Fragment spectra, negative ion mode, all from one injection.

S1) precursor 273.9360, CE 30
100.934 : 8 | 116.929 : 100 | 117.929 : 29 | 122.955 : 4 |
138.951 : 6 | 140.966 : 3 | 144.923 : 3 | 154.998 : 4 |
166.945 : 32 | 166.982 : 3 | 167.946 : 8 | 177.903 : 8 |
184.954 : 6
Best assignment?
Likely inorganic or metal-containing ion. The spectrum may be mixed. RT = 0.6 min

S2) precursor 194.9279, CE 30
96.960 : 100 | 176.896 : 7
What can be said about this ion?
Likely inorganic or metal-containing ion. RT = 0.6 min

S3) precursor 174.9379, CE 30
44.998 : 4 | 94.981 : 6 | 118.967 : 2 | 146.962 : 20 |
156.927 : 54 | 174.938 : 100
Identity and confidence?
Likely inorganic or metal-containing ion. RT = 0.6 min

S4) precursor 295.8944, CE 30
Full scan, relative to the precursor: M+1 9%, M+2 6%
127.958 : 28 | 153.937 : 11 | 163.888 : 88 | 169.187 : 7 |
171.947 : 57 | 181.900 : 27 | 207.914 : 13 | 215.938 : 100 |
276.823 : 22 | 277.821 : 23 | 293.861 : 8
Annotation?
Likely inorganic or metal-containing ion. RT = 0.7 min

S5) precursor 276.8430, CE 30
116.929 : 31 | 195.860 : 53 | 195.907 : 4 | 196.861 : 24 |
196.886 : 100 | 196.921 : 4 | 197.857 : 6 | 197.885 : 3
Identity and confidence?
Likely inorganic or metal-containing ion. RT = 0.7 min

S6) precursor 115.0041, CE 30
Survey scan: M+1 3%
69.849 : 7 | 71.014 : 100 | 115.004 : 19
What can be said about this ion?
[M-H-H2O]- of C4H6O5, probably Malic acid, O=C(O)CC(O)C(=O)O. This ion alone may not settle the call. RT = 0.7 min.
Annotated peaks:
  115.004: precursor
  71.014: C3H3O2-

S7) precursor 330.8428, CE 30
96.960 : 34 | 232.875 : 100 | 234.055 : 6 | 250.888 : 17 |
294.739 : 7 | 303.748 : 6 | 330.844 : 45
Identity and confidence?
Likely inorganic or metal-containing ion. RT = 0.7 min

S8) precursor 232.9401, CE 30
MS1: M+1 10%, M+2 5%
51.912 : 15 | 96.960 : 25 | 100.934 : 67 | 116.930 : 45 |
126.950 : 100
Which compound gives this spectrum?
Likely inorganic or metal-containing ion. RT = 0.7 min

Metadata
Acquired on: Thermo Orbitrap Exploris 120
Preparation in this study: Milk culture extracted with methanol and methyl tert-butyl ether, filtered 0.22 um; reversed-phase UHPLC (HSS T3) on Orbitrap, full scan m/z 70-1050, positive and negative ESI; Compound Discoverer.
Run details: strain: isolate DR1; treatment: thermophilic isolate inoculated, 55 C for 48 hours; group: thermophile; material: sterilized milk culture; method: negative ion mode
Dataset: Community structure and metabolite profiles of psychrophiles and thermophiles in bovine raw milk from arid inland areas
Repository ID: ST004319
